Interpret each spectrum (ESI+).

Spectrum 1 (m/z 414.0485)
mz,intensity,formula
57.034,128,C3H5O+
70.066,117,
85.029,999,C4H5O2+
86.097,84,
89.060,199,C4H9O2+
110.072,77,
121.005,184,C4H6ClO2+
133.086,152,C6H13O3+
145.006,90,C6H6ClO2+
162.032,103,C6H9ClNO2+
163.016,198,C6H8ClO3+
180.982,217,C6H7Cl2O2+
182.979,89,
198.993,948,C6H9Cl2O3+
200.990,331,
216.019,145,C6H12Cl2NO3+
216.064,91,C6H15ClNO5+
371.228,74,
Annotation: Likely Sucralose, OCC1OC(OC2(CCl)OC(CCl)C(O)C2O)C(O)C(O)C1Cl or a close isomer (C12H19Cl3O8, [M+NH4]+). Estimated probability 0.87. Observed at 2.4 min.
Possible structures for C12H19Cl3O8 [M+NH4]+ (probability): 0.45 Sucralose, OCC1OC(OC2(CCl)OC(CCl)C(O)C2O)C(O)C(O)C1Cl; 0.08 OCC1OC(CCl)(OC2OC(CCl)C(Cl)C(O)C2O)C(O)C1O; 0.06 OC1C(CCl)OC(OC2(CCl)OC(CCl)C(O)C2O)C(O)C1O; 0.05 OCC1(OC2OC(CCl)C(Cl)C(O)C2O)OC(CCl)C(O)C1O; 0.36 something else

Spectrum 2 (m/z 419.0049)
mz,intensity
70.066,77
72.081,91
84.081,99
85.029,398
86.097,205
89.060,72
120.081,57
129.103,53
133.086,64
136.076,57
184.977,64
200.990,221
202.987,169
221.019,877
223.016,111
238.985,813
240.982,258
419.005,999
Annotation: Fragments with one fitting formula: 136.076 C8H10NO+, 133.086 C6H13O3+, 129.103 C6H13N2O+, 120.081 C8H10N+, 89.060 C4H9O2+, 86.097 C5H12N+, 85.029 C4H5O2+, 84.081 C5H10N+, 72.081 C4H10N+, 70.066 C4H8N+. Often a marker: 86.097 (leucine or isoleucine immonium); isomers are possible. Observed at 2.4 min.

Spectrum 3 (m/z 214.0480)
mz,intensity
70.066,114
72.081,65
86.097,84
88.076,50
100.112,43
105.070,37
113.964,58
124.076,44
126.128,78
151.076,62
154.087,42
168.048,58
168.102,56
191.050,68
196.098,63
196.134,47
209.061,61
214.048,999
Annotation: Tentative composition C10H9NNaO3+. Another ion of the same compound would help confirm this. Observed at 2.4 min.

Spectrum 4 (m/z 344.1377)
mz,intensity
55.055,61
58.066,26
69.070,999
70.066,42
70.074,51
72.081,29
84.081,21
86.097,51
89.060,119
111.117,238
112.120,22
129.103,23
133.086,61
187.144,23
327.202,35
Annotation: Candidate ion formulas, none certain: C12H26NO8S+ (score 0.39, explains 77%). Fragments with one fitting formula: 133.086 C6H13O3+, 111.117 C8H15+, 89.060 C4H9O2+, 86.097 C5H12N+, 69.070 C5H9+, 55.055 C4H7+. Observed at 2.4 min.

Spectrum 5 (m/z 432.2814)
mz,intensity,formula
86.097,68,
87.044,59,C4H7O2+
89.060,999,C4H9O2+ (*CCOCCO)
90.063,47,
115.076,55,C6H11O2+
133.086,504,C6H13O3+ (*CCOCCOCCO)
134.090,35,
177.113,100,C8H17O4+ (*CCOCCOCCOCCO)
415.254,58,C18H39O10+ (NH3 lost)
Annotation: [M+NH4]+ of C18H38O10, probably Nonaethylene glycol, OCCOCCOCCOCCOCCOCCOCCOCCOCCO. Estimated probability 0.86. Observed at 2.5 min.
Possible structures for C18H38O10 [M+NH4]+ (probability): 0.86 Nonaethylene glycol, OCCOCCOCCOCCOCCOCCOCCOCCOCCO; 0.14 something else

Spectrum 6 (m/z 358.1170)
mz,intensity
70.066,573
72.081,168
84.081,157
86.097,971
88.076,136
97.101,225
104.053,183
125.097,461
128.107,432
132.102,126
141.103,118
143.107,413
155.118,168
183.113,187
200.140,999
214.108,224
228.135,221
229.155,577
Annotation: Candidate ion formulas, none certain: C15H21ClN3O5+ (score 0.25, explains 96%). Fragments with one fitting formula: 155.118 C8H15N2O+, 143.107 C8H15O2+, 141.103 C7H13N2O+, 132.102 C6H14NO2+, 128.107 C7H14NO+, 125.097 C8H13O+, 97.101 C7H13+, 88.076 C4H10NO+, 86.097 C5H12N+, 84.081 C5H10N+, 72.081 C4H10N+, 70.066 C4H8N+. Often a marker: 86.097 (leucine or isoleucine immonium), 84.081 (lysine or pipecolate immonium), 70.066 (proline immonium); isomers are possible. Observed at 2.5 min.

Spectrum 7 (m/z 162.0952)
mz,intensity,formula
57.070,42,C4H9+
71.050,91,C4H7O+ (C3H9NS lost)
75.027,999,C3H7S+ (C4H9NO lost)
76.030,37,
80.945,71,
84.960,118,
91.888,51,
92.053,70,C3H10NS+ (C4H6O lost)
113.964,61,
114.092,524,C6H12NO+ (CH4S lost)
114.957,64,
115.095,38,
116.967,66,
116.972,53,
117.980,51,
126.128,32,
138.987,34,
139.983,250,
Annotation: Tentatively N-(2-methylsulfanylethyl)butanamide, CCCC(=O)NCCSC (C7H15NOS, [M+H]+). Estimated probability 0.66. Observed at 2.5 min.
Possible structures for C7H15NOS [M+H]+ (probability): 0.66 N-(2-methylsulfanylethyl)butanamide, CCCC(=O)NCCSC; 0.34 something else

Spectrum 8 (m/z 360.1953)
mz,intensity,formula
56.050,125,C3H6N+
70.066,816,C4H8N+
72.081,140,C4H10N+
84.081,148,C5H10N+
86.097,473,C5H12N+
104.053,371,C4H10NS+
116.071,175,C5H10NO2+
120.081,206,C8H10N+
128.107,575,C7H14NO+
132.102,98,C6H14NO2+
200.140,336,C9H18N3O2+
201.106,117,C9H17N2OS+
201.144,71,
219.150,109,C13H19N2O+
229.155,999,C11H21N2O3+
230.159,152,
261.124,90,
360.197,242,C16H30N3O4S+ precursor
Annotation: Ion C16H30N3O4S+, likely [M+H]+ of C16H29N3O4S; structure open. Estimated probability 0.78. Observed at 2.5 min.

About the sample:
Sample origin: Homo sapiens
Acquired on: Q Exactive
Preparation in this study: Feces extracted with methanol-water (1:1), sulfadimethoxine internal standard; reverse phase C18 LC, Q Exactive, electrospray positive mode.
This injection: material: feces; material form: aqueous; method: Q Exactive, C18 reverse phase, positive mode; treatment: vegan diet; extract: methanol-water (1:1)
Dataset: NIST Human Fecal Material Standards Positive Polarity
